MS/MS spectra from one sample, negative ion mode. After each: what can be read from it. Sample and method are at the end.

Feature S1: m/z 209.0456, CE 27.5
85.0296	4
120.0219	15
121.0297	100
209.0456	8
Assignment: Tentatively 4-[(2-hydroxyethoxy)carbonyl]benzoic acid, O=C(O)c1ccc(C(=O)OCCO)cc1 (C10H10O5, [M-H]-). Likely class: Benzene and substituted derivatives. Estimated probability 0.51.
Possible structures for C10H10O5 [M-H]- (probability): 4-[(2-hydroxyethoxy)carbonyl]benzoic acid, O=C(O)c1ccc(C(=O)OCCO)cc1: 51% | none of these: 49%

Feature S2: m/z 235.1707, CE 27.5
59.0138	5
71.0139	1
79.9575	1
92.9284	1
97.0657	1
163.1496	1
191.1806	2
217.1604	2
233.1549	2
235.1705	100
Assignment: Neutral losses: H2O to 217.1604, CO2 to 191.1806. Main product ions: 217.1604 C15H21O-, 191.1806 C14H23-, 163.1496 C12H19-, 59.0138 C2H3O2-. Tentatively the lipid FA 15:3 (C15H24O2, [M-H]-). Estimated probability 0.50.

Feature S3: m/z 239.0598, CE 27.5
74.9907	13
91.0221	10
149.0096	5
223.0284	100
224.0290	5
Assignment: Tentative formulas, best first: C8H15O6S- 0.76. If right, neutral C8H16O6S, [M-H]-. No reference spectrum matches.

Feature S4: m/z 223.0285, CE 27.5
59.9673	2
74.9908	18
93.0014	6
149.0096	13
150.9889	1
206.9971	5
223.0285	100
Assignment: Tentative formulas, best first: C7H11O6S- 0.82. If right, neutral C7H12O6S, [M-H]-. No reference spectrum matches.

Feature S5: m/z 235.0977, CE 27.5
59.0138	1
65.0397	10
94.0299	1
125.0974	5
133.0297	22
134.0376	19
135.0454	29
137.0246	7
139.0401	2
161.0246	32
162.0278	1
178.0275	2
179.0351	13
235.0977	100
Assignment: Neutral losses: C4H8 to 179.0351. Peaks explained: 179.0351 C9H7O4-, 161.0246 C9H5O3-, 135.0454 C8H7O2-, 133.0297 C8H5O2-. Tentatively butyl (E)-3-(3,4-dihydroxyphenyl)prop-2-enoate, CCCCOC(=O)C=Cc1ccc(O)c(O)c1 (C13H16O4, [M-H]-). Likely class: Cinnamic acids and derivatives. Estimated probability 0.64.
Possible structures for C13H16O4 [M-H]- (probability): butyl (E)-3-(3,4-dihydroxyphenyl)prop-2-enoate, CCCCOC(=O)C=Cc1ccc(O)c(O)c1: 64% | 2-methylpropyl 3-(3,4-dihydroxyphenyl)prop-2-enoate, CC(C)COC(=O)C=Cc1ccc(O)c(O)c1: 9% | butan-2-yl (E)-3-(3,4-dihydroxyphenyl)prop-2-enoate, CCC(C)OC(=O)C=Cc1ccc(O)c(O)c1: 5% | butyl 3-(2,5-dihydroxyphenyl)prop-2-enoate, CCCCOC(=O)C=Cc1cc(O)ccc1O: 4% | none of these: 18%

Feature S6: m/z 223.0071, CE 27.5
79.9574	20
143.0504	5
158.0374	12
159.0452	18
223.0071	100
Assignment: Neutral losses: SO3 to 143.0504. Fragment formulas: 159.0452 C10H7O2-, 143.0504 C10H7O-. Tentatively 6-hydroxynaphthalene-2-sulfonate, O=S(=O)(O)c1ccc2cc(O)ccc2c1 (C10H8O4S, [M-H]-). Likely class: Naphthalenes. Estimated probability 0.57.
Possible structures for C10H8O4S [M-H]- (probability): 6-hydroxynaphthalene-2-sulfonate, O=S(=O)(O)c1ccc2cc(O)ccc2c1: 57% | 7-hydroxynaphthalene-2-sulfonic acid, O=S(=O)(O)c1ccc2ccc(O)cc2c1: 21% | 1-Hydroxynaphthalene-4-sulfonic acid, O=S(=O)(O)c1ccc(O)c2ccccc12: 12% | none of these: 10%

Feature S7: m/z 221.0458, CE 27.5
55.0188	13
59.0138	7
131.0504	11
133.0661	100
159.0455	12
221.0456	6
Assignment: Likely 2-Succinylbenzoate, O=C(O)CCC(=O)c1ccccc1C(=O)O (C11H10O5, [M-H]-). Likely class: Organooxygen compounds. Estimated probability 0.74.
Possible structures for C11H10O5 [M-H]- (probability): 2-Succinylbenzoate, O=C(O)CCC(=O)c1ccccc1C(=O)O: 74% | none of these: 26%

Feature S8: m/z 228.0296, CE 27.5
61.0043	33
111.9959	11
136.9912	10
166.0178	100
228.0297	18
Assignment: Composition C7H7ClN5O2-; not identified further.

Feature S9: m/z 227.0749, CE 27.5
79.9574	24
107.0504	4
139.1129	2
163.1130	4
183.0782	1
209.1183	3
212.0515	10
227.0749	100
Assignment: Ion C11H15O3S-, likely [M-H]- of C11H16O3S; structure open. Estimated probability 0.81.
Possible structures for C11H16O3S [M-H]- (probability): 3-ethyl-2,4,5-trimethylbenzenesulfonic acid, CCc1c(C)c(C)cc(S(=O)(=O)O)c1C: 6% | 2-pentylbenzenesulfonic acid, CCCCCc1ccccc1S(=O)(=O)O: 6% | none of these: 88%

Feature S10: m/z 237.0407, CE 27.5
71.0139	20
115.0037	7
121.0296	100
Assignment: Tentatively 2-(benzoyloxy)butanedioic acid, O=C(O)CC(OC(=O)c1ccccc1)C(=O)O (C11H10O6, [M-H]-). Likely class: Benzene and substituted derivatives. Estimated probability 0.70.
Possible structures for C11H10O6 [M-H]- (probability): 2-(benzoyloxy)butanedioic acid, O=C(O)CC(OC(=O)c1ccccc1)C(=O)O: 70% | none of these: 30%

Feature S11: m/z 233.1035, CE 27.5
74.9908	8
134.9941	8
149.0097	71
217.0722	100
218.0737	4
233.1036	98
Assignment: Tentative formulas, best first: C11H21OS2- 0.27. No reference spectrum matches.

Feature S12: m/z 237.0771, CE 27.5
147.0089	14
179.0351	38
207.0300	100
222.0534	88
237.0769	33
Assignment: [M-H]- of C12H14O5; probably Methyl sinapate, COC(=O)C=Cc1cc(OC)c(O)c(OC)c1 or a near isomer. Estimated probability 0.74.
Possible structures for C12H14O5 [M-H]- (probability): Methyl sinapate, COC(=O)C=Cc1cc(OC)c(O)c(OC)c1: 35% | none of these: 65%

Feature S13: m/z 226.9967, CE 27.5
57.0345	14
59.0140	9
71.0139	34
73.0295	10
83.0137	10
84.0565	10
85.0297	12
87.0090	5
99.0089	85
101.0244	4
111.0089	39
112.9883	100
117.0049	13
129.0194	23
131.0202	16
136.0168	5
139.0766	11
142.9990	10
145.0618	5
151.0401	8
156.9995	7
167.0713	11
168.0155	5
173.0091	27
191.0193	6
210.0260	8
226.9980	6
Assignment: Ion C6H8ClO7-, likely [M-H]- of C6H9ClO7; structure open. Estimated probability 0.78.
Possible structures (probability): O=C1OC(C(O)CO)C2(O)OC12O as [M+Cl]-: 8% | 5-[(1S)-1,2-dihydroxyethyl]-4-hydroperoxyoxolane-2,3-dione, O=C1OC(C(O)CO)C(OO)C1=O as [M+Cl]-: 7% | 5-[(1S)-1,2-dihydroxyethyl]-3,3-dihydroxyoxolane-2,4-dione, O=C1OC(C(O)CO)C(=O)C1(O)O as [M+Cl]-: 6% | O=C(O)C(O)C(O)C(Cl)C(O)C(=O)O as [M-H]- (in silico): 4% | none of these: 75%

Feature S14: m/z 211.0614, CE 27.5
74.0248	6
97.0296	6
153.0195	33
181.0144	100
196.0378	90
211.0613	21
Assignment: Tentatively Methyl syringate, COC(=O)c1cc(OC)c(O)c(OC)c1 (C10H12O5, [M-H]-). Likely class: Organooxygen compounds. Estimated probability 0.52.
Possible structures for C10H12O5 [M-H]- (probability): Methyl syringate, COC(=O)c1cc(OC)c(O)c(OC)c1: 52% | 1-(2,4-dihydroxy-3,6-dimethoxyphenyl)ethanone, COc1cc(O)c(OC)c(O)c1C(C)=O: 6% | 1-(2,5-dihydroxy-3,4-dimethoxyphenyl)ethanone, COc1c(O)cc(C(C)=O)c(O)c1OC: 4% | none of these: 38%

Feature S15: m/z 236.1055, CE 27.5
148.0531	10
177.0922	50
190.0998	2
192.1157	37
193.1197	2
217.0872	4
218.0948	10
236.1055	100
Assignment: Neutral losses: H2O to 218.0948, CO2 to 192.1157. Tentative formulas, best first: C9H19NO4P- 0.09. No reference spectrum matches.

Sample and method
Source given for the study: Leonurus japonicus
MS platform: Q Exactive
Project: Reference metabolome of Leonurus japonicus, several tissues, redundant spectra removed
